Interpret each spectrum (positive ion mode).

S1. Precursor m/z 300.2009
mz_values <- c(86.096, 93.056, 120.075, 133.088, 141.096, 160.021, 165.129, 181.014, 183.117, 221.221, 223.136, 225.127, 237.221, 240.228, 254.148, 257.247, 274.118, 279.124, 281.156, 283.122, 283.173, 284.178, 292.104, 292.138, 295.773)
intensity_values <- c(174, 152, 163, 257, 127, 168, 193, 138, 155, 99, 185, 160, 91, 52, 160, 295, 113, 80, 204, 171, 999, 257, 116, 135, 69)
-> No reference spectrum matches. No formula scored well. Losses from the precursor: NH3 to 283.173. Small ions: 86.096 C5H12N+. Often a marker: 86.096 (leucine or isoleucine immonium); isomers are possible. Retention 121 s.

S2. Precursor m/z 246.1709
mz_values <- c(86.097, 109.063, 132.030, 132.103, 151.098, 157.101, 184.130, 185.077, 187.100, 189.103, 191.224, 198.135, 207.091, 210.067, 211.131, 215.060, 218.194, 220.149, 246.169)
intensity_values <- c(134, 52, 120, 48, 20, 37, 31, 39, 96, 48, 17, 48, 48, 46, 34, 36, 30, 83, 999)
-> Ion formula probably C12H24NO4+. This scan alone may not settle the call. Retention 122 s.

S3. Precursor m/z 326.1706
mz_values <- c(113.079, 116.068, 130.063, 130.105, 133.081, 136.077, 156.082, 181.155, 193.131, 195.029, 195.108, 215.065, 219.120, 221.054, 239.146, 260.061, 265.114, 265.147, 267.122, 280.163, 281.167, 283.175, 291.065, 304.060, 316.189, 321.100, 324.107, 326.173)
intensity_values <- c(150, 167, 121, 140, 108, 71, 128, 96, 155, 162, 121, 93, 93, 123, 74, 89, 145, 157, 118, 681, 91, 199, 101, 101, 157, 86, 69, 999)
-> Ion formula probably C15H24N3O5+. This scan alone may not settle the call. Retention 122 s.

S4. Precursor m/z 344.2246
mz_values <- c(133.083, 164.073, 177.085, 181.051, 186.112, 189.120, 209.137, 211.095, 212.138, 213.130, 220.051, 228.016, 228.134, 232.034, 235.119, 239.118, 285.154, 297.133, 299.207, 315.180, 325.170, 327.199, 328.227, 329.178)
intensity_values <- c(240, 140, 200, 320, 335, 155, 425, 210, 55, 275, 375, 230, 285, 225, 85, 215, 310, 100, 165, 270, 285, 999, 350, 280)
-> Ion formula probably C14H34NO8+. This scan alone may not settle the call. Retention 124 s.

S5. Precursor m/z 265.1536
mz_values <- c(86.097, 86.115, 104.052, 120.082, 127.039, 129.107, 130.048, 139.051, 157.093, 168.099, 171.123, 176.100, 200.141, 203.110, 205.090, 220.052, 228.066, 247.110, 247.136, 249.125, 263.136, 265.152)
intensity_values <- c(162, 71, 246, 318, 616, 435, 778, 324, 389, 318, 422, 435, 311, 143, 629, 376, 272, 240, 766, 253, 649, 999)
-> The ion is C14H21N2O3+. This scan alone may not settle the call. Retention 125 s.

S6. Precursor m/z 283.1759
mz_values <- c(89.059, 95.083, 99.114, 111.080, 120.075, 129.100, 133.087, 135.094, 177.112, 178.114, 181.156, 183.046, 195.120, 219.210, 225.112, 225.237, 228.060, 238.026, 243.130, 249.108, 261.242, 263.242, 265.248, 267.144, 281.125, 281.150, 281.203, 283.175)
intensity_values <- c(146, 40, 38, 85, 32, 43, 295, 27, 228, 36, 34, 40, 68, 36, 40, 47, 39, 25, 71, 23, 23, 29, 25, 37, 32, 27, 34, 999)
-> [M+H]+ of C12H26O7; best candidate, uncertain: Hexaethylene glycol, OCCOCCOCCOCCOCCOCCO. Retention 126 s.
Chance of each structure for C12H26O7 [M+H]+: Hexaethylene glycol, OCCOCCOCCOCCOCCOCCO (57%); something else (43%)
Peak assignments: 89.059 C4H9O2+; 111.080 C7H11O+; 133.087 C6H13O3+; 177.112 C8H17O4+; 267.144 C11H23O7+; 283.175 precursor

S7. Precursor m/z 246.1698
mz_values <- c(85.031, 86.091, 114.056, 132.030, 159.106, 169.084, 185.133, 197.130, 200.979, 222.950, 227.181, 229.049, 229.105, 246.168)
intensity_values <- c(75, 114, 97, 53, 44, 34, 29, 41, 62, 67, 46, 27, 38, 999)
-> Ion formula probably C12H24NO4+. This scan alone may not settle the call. Retention 126 s.

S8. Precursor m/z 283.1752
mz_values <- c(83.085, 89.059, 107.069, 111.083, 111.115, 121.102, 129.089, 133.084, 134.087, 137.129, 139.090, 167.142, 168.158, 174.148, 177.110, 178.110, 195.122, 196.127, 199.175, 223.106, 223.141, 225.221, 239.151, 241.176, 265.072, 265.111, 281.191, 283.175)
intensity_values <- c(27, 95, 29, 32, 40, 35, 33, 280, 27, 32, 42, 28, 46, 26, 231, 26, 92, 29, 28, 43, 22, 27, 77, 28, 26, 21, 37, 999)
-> The ion is C12H27O7+. Retention 127 s.

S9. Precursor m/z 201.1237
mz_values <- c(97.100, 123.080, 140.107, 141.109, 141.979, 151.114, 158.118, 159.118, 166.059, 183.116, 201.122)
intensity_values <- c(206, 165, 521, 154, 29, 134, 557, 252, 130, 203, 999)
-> Ion C9H17N2O3+, likely [M+H]+ of C9H16N2O3; structure open. Retention 127 s.
Peak assignments: 97.100 C7H13+; 123.080 C8H11O+; 140.107 C8H14NO+; 158.118 C8H16NO2+; 201.122 precursor

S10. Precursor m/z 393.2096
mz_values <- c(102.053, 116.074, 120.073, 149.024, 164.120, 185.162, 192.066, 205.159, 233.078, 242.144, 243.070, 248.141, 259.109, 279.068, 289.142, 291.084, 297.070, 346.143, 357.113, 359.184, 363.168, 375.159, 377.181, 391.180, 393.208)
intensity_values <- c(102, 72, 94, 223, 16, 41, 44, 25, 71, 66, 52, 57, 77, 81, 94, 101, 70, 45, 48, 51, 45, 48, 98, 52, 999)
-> The ion is C16H34NaO9+. This ion alone may not settle the call. Retention 128 s.

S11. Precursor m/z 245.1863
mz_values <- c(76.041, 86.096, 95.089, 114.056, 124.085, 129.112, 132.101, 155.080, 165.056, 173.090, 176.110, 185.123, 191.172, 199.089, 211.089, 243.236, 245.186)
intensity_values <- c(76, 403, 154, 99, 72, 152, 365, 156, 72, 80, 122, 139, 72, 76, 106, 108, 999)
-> Ion C12H25N2O3+, likely [M+H]+ of C12H24N2O3; structure open. Retention 130 s.

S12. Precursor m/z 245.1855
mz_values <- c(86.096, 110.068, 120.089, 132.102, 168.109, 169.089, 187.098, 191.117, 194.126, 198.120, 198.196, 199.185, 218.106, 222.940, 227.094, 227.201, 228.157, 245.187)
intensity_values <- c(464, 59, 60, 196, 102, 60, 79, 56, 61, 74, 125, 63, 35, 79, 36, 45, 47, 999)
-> Ion C12H25N2O3+, likely [M+H]+ of C12H24N2O3; structure open. Retention 131 s.

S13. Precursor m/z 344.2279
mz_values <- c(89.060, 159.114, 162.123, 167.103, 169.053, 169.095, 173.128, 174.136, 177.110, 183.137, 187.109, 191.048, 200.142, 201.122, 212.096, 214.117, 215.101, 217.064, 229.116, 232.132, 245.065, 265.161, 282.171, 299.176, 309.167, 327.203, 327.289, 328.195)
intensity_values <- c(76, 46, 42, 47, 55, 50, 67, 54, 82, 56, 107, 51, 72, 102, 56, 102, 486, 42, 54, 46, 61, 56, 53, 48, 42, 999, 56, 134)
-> [M+NH4]+ of C14H30O8; best candidate, uncertain: heptaethylene glycol, OCCOCCOCCOCCOCCOCCOCCO. This scan alone may not settle the call. Retention 133 s.
Chance of each structure for C14H30O8 [M+NH4]+: heptaethylene glycol, OCCOCCOCCOCCOCCOCCOCCO (57%); something else (43%)
Peak assignments: 89.060 C4H9O2+; 183.137 C11H19O2+; 327.203 C14H31O8+; 328.195 C13H30NO8+

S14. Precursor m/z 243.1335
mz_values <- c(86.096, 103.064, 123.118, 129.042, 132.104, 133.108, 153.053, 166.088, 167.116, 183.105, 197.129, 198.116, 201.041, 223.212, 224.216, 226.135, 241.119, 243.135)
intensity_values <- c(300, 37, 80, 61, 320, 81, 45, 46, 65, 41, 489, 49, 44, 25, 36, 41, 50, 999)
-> Ion C11H19N2O4+, likely [M+H]+ of C11H18N2O4; structure open. This scan alone may not settle the call. Retention 134 s.
Chance of each structure for C11H18N2O4 [M+H]+: Pyroglutamylleucine, CC(C)CC(NC(=O)C1CCC(=O)N1)C(=O)O (33%); PyroglutamylIsoleucine, CCC(C)C(NC(=O)C1CCC(=O)N1)C(=O)O (20%); something else (47%)
Peak assignments: 86.096 C5H12N+; 123.118 C9H15+; 197.129 C10H17N2O2+; 243.135 precursor

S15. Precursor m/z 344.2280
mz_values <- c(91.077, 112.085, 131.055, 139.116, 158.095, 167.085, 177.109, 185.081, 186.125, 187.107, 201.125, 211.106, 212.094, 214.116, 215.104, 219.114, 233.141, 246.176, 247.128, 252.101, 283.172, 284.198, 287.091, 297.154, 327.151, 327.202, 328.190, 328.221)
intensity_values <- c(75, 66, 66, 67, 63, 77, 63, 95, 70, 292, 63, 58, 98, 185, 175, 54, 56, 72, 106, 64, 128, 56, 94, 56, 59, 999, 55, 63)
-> [M+NH4]+ of C14H30O8; best candidate, uncertain: heptaethylene glycol, OCCOCCOCCOCCOCCOCCOCCO. This scan alone may not settle the call. Retention 134 s.
Chance of each structure for C14H30O8 [M+NH4]+: heptaethylene glycol, OCCOCCOCCOCCOCCOCCOCCO (57%); something else (43%)
Peak assignments: 158.095 C11H12N+; 167.085 C13H11+; 185.081 C9H13O4+; 327.202 C14H31O8+

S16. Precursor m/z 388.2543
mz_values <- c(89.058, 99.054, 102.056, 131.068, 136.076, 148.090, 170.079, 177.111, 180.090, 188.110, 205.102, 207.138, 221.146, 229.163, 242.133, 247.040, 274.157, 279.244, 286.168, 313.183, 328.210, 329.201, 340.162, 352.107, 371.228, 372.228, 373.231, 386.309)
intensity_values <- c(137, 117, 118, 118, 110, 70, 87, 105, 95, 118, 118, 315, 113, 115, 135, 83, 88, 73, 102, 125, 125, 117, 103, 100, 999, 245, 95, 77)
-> Ion formula probably C20H35N3NaO3+. This scan alone may not settle the call. Retention 137 s.
Chance of each structure for C20H35N3O3 [M+Na]+: CCOC(=O)N1CCCC(N2CCC(C(=O)NC3(C)CCC3)CC2)CC1 (10%); C14:0 N-Acyl Histidine, CCCCCCCCCCCCCC(=O)NC(Cc1cnc[nH]1)C(=O)O (4%); something else (86%)
Peak assignments: 99.054 C2H8N2NaO+; 102.056 C4H8NO2+; 136.076 C8H10NO+; 170.079 C6H13NNaO3+; 205.102 C16H13+; 207.138 C13H19O2+; 279.244 C17H31N2O+; 371.228 C20H32N2NaO3+; 372.228 C19H31N3NaO3+

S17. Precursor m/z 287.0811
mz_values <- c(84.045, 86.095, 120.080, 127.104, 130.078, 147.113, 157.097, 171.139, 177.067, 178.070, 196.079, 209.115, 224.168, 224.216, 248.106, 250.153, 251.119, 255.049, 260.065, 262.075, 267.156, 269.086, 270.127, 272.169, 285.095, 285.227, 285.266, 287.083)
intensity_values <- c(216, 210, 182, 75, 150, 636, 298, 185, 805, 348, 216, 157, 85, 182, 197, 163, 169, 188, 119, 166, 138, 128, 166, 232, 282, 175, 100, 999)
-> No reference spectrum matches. No formula scored well. Small ions: 120.080 C8H10N+, 86.095 C5H12N+, 84.045 C4H6NO+. Often a marker: 120.080 (phenylalanine immonium), 86.095 (leucine or isoleucine immonium), 84.045 (glutamate or glutamine fragment); isomers are possible. Retention 137 s.

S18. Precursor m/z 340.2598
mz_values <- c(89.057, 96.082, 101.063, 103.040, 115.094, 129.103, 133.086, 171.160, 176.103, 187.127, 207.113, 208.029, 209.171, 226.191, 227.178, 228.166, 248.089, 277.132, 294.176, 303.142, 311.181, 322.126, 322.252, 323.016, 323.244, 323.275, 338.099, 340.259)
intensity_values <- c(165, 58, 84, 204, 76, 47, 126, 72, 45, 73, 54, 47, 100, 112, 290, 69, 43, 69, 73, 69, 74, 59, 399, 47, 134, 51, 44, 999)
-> Ion formula probably C18H34N3O3+. This scan alone may not settle the call. Retention 138 s.

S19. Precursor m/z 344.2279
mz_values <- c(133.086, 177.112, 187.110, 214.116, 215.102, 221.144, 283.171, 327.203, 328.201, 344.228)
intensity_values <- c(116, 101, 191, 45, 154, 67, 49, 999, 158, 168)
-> [M+NH4]+ of C14H30O8; best candidate, uncertain: heptaethylene glycol, OCCOCCOCCOCCOCCOCCOCCO. This scan alone may not settle the call. Retention 139 s.
Chance of each structure for C14H30O8 [M+NH4]+: heptaethylene glycol, OCCOCCOCCOCCOCCOCCOCCO (56%); something else (44%)
Peak assignments: 133.086 C6H13O3+; 177.112 C8H17O4+; 327.203 C14H31O8+; 344.228 precursor

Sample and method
Species: Homo sapiens
Instrument: maXis
Preparation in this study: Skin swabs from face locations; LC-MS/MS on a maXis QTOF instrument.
Time: day 14, 0 hours after use
Treatment: Colgate facial cleanser
Material: facial skin swab
Title: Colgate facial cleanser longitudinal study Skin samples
